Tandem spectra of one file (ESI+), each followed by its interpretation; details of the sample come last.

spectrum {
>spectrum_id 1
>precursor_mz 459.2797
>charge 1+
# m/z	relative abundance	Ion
73.0287	4	C3H5O2+
87.0441	7	C4H7O2+
89.0598	100	C4H9O2+
133.0859	53
177.1122	13	C8H17O4+
}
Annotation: [M+H]+ of C20H42O11; best candidate, uncertain: decaethylene glycol, OCCOCCOCCOCCOCCOCCOCCOCCOCCOCCO. Likely class: Organooxygen compounds. Retention 4 s.
Structure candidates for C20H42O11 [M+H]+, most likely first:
decaethylene glycol, OCCOCCOCCOCCOCCOCCOCCOCCOCCOCCO: 0.67
other: 0.33

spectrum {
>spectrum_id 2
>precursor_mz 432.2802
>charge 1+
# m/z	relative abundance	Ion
87.0441	5	C4H7O2+
89.0598	100	C4H9O2+
133.0859	63
177.1122	18	C8H17O4+
415.2534	13	C18H39O10+ (NH3 lost)
}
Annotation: Likely Nonaethylene glycol, OCCOCCOCCOCCOCCOCCOCCOCCOCCO (C18H38O10, [M+NH4]+). Likely class: Organooxygen compounds. Retention 8 s.
Structure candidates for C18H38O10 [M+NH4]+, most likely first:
Nonaethylene glycol, OCCOCCOCCOCCOCCOCCOCCOCCOCCO: 0.88
other: 0.12

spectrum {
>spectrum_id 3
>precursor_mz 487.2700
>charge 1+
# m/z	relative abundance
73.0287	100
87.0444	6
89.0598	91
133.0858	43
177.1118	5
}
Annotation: Candidate ion formulas, none certain: C28H39O7+ (85% of fragment height). If C28H39O7+: assigned ions: 87.0444 C4H7O2+, 73.0287 C3H5O2+. Retention 12 s.

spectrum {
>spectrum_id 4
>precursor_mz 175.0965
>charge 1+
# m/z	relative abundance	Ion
59.0496	8	C3H7O+
87.0442	100	C4H7O2+ (C4H8O2 lost)
92.9001	10
104.0706	6
125.0026	5
133.9269	11
146.0813	6
148.0968	14
151.9377	33
158.0812	5
}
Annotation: Likely formula C8H14O4 ([M+H]+, ion C8H15O4+). Retention 7 s.
Structure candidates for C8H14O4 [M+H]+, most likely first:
Fructone, CCOC(=O)CC1(C)OCCO1: 0.35
propyl 1,4-dioxane-2-carboxylate, CCCOC(=O)C1COCCO1: 0.13
propan-2-yl 1,4-dioxane-2-carboxylate, CC(C)OC(=O)C1COCCO1: 0.04
other: 0.48

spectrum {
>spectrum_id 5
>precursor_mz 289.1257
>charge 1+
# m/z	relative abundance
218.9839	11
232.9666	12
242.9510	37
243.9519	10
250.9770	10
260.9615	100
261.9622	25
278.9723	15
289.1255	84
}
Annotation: Composition C11H22NaO7+; not identified further. This ion alone may not settle the call. Some main peaks are unassigned, so the spectrum may be mixed. Retention 13 s.

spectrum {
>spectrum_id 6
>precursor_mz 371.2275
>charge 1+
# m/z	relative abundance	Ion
87.0441	6	C4H7O2+
89.0598	100	C4H9O2+
133.0859	53
177.1122	11	C8H17O4+
}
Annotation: Likely Octaethylene glycol, OCCOCCOCCOCCOCCOCCOCCOCCO (C16H34O9, [M+H]+). Retention 3 s.
Structure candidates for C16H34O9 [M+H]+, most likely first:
Octaethylene glycol, OCCOCCOCCOCCOCCOCCOCCOCCO: 0.74
other: 0.26

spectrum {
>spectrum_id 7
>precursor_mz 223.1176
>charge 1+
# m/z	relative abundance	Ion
73.0287	100	C3H5O2+
89.0598	59	C4H9O2+
133.0860	20
155.9747	7
177.9564	5
195.1227	8	C8H19O5+ (CO lost)
200.9724	7
}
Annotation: [M+H]+ of C9H18O6; a weak lead is 2-[2-[2-(2-hydroxyethoxy)ethoxy]ethoxy]ethyl formate, O=COCCOCCOCCOCCO or something close to it. Likely class: Carboxylic acids and derivatives. Retention 3 s.
Structure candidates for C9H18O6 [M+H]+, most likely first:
2-[2-[2-(2-hydroxyethoxy)ethoxy]ethoxy]ethyl formate, O=COCCOCCOCCOCCO: 0.44
other: 0.56

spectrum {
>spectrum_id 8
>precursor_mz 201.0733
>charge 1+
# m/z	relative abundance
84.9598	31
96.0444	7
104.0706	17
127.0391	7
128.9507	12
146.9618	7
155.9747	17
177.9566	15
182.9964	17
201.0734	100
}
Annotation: Likely inorganic or metal-containing ion. This scan alone may not settle the call. Retention 9 s.

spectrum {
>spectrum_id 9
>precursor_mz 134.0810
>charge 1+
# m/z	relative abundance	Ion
56.0500	13	C3H6N+ (C2H6O3 lost)
56.9653	14
57.0340	20	C3H5O+ (C2H7NO2 lost)
73.0287	29	C3H5O2+ (C2H7NO lost)
74.9312	46
86.0601	19	C4H8NO+ (CH4O2 lost)
92.9001	24
104.0706	15	C4H10NO2+ (CH2O lost)
116.0706	30	C5H10NO2+ (H2O lost)
134.0812	100	C5H12NO3+ precursor
}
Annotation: Composition C5H12NO3+; not identified further. Retention 7 s.

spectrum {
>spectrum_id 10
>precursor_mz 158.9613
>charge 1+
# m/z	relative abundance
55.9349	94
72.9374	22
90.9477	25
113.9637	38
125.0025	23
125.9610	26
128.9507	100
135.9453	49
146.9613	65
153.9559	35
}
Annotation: Likely inorganic or metal-containing ion. Retention 4 s.

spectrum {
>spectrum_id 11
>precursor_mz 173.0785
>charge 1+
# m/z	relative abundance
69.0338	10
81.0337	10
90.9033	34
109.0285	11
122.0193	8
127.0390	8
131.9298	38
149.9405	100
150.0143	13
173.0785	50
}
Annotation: Tentative composition C6H14NaO4+. Some main peaks are unassigned, so the spectrum may be mixed. Retention 9 s.

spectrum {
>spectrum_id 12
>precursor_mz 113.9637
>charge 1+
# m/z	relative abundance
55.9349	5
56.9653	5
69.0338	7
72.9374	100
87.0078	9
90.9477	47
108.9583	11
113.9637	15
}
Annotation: Probably not a sample metabolite as such: iron adduct ion, FeC2H4NO+. Retention 5 s.

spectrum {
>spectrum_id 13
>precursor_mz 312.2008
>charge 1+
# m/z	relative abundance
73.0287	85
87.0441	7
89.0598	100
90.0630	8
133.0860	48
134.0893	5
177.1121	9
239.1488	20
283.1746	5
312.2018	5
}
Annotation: Candidate ion formulas, none certain: C13H30NO7+ (85% of fragment height). The first would be C13H26O7 as [M+NH4]+. If C13H30NO7+: fragment formulas: 283.1746 C12H27O7+, 239.1488 C10H23O6+, 177.1121 C8H17O4+, 89.0598 C4H9O2+, 87.0441 C4H7O2+, 73.0287 C3H5O2+. Retention 5 s.

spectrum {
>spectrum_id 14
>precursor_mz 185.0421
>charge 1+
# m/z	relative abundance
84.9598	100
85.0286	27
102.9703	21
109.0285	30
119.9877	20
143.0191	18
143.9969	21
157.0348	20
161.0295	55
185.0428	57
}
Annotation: Tentative composition C6H10NaO5+. This scan alone may not settle the call. Some main peaks are unassigned, so the spectrum may be mixed. Retention 13 s.

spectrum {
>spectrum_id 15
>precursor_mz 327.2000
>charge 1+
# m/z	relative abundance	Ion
73.0287	7	C3H5O2+
87.0441	6	C4H7O2+
89.0598	100	C4H9O2+
133.0860	54
177.1121	10	C8H17O4+
283.1748	10	C12H27O7+ (C2H4O lost)
327.2009	4	C14H31O8+ precursor
}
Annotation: Likely heptaethylene glycol, OCCOCCOCCOCCOCCOCCOCCO (C14H30O8, [M+H]+). Likely class: Organooxygen compounds. Retention 3 s.
Structure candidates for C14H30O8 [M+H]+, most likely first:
heptaethylene glycol, OCCOCCOCCOCCOCCOCCOCCO: 0.74
other: 0.26

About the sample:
Source given for the study: environmental samples
MS platform: Q Exactive
Preparation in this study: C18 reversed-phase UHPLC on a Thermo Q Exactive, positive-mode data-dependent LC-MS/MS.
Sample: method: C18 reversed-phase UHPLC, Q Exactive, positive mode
Study: EMP 500 Metabolomics
